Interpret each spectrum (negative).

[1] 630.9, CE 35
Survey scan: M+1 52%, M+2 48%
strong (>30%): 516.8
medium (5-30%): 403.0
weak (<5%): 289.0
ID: Reads as inorganic or metal-containing ion. Estimated probability 0.65. Retention time: 9.4 min.

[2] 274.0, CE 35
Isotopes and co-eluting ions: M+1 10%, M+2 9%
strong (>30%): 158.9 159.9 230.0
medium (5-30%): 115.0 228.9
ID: Reads as inorganic or metal-containing ion. Estimated probability 0.65. Retention time: 9.5 min.

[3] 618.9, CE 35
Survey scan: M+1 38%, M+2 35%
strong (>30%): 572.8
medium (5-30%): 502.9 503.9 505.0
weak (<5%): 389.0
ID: Reads as inorganic or metal-containing ion. Estimated probability 0.65. Retention time: 9.5 min.

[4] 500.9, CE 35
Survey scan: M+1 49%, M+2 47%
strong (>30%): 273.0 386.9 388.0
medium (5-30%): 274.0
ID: Reads as inorganic or metal-containing ion. Estimated probability 0.65. Retention time: 9.7 min.

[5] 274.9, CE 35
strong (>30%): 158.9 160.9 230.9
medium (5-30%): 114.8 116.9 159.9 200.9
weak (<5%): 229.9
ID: Reads as inorganic or metal-containing ion. Estimated probability 0.65. Retention time: 9.8 min.

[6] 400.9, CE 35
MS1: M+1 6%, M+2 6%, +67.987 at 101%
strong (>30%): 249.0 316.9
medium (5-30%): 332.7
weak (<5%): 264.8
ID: Reads as inorganic or metal-containing ion. Estimated probability 0.65. Retention time: 10.4 min.

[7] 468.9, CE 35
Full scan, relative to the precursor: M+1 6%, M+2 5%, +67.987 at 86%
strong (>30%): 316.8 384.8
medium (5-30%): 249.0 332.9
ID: Reads as inorganic or metal-containing ion. Estimated probability 0.65. Retention time: 10.4 min.

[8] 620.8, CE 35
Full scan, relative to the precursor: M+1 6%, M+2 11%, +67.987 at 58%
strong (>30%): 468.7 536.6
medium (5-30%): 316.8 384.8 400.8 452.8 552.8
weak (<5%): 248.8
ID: Reads as inorganic or metal-containing ion. Estimated probability 0.65. Retention time: 10.4 min.

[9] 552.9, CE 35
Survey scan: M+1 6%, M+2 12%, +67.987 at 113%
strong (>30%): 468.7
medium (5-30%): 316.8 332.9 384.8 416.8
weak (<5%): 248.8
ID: Reads as inorganic or metal-containing ion. Estimated probability 0.65. Retention time: 10.4 min.

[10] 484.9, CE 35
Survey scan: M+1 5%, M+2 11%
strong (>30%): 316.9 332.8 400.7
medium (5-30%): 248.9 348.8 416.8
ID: Reads as inorganic or metal-containing ion. Estimated probability 0.65. Retention time: 10.5 min.

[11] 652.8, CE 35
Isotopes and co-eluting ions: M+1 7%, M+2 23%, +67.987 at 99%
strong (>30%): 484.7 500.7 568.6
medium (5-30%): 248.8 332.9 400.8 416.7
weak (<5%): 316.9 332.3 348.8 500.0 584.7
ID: Reads as inorganic or metal-containing ion. Estimated probability 0.65. Retention time: 10.6 min.

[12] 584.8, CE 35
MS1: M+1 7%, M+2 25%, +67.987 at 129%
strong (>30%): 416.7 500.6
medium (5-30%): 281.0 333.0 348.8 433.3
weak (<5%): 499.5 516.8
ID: Reads as inorganic or metal-containing ion. Estimated probability 0.65. Retention time: 10.7 min.

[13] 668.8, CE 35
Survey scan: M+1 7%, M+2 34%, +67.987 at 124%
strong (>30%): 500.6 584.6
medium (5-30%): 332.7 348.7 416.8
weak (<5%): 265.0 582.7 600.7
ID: Reads as inorganic or metal-containing ion. Estimated probability 0.65. Retention time: 10.7 min.

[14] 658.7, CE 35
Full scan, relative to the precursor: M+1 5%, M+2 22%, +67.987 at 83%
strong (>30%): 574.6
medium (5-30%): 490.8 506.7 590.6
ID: Reads as inorganic or metal-containing ion. Estimated probability 0.65. Retention time: 10.8 min.

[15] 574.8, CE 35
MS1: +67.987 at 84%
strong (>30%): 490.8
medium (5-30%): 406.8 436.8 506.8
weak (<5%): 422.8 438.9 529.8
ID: Reads as inorganic or metal-containing ion. Estimated probability 0.65. Retention time: 10.8 min.

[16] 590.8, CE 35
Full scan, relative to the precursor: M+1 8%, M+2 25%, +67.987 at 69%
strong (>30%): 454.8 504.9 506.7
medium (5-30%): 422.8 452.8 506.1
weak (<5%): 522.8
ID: Reads as inorganic or metal-containing ion. Estimated probability 0.65. Retention time: 10.8 min.

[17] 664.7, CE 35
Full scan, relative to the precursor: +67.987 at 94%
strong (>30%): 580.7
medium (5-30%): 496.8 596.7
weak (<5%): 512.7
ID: Reads as inorganic or metal-containing ion. Estimated probability 0.65. Retention time: 10.8 min.

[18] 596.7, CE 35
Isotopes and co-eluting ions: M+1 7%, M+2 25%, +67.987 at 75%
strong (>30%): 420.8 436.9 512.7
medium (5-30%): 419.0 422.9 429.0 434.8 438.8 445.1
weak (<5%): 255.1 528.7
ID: Reads as inorganic or metal-containing ion. Estimated probability 0.65. Retention time: 10.8 min.

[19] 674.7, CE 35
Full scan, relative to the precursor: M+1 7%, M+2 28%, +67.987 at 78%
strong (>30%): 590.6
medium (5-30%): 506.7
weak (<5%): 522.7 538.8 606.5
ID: Reads as inorganic or metal-containing ion. Estimated probability 0.65. Retention time: 10.8 min.

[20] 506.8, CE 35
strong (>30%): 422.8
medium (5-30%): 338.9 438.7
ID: Reads as inorganic or metal-containing ion. Estimated probability 0.65. Retention time: 10.9 min.

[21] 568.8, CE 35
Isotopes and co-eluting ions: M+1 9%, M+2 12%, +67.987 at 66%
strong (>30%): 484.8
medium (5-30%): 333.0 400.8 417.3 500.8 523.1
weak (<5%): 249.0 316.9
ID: Reads as inorganic or metal-containing ion. Estimated probability 0.65. Retention time: 11.0 min.

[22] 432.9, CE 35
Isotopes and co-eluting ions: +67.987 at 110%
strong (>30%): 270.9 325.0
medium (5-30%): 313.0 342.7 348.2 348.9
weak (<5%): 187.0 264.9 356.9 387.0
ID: Reads as inorganic or metal-containing ion. Estimated probability 0.65. Retention time: 11.0 min.

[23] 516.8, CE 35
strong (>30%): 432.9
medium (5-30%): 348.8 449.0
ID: Reads as inorganic or metal-containing ion. Estimated probability 0.65. The spectrum may be mixed. Retention time: 11.0 min.

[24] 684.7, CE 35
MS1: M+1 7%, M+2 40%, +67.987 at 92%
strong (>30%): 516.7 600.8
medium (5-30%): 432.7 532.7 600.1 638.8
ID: Reads as inorganic or metal-containing ion. Estimated probability 0.65. Retention time: 11.1 min.

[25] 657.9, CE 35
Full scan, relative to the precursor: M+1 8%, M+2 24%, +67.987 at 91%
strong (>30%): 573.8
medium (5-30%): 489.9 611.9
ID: Reads as inorganic or metal-containing ion. Estimated probability 0.65. Retention time: 11.1 min.

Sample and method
Listed for the study as a whole: food metagenome, blank sample
MS platform: LTQ-FT (Thermo Fisher Scientific)
Sample: food: Liquid milk; organism: food metagenome
Title: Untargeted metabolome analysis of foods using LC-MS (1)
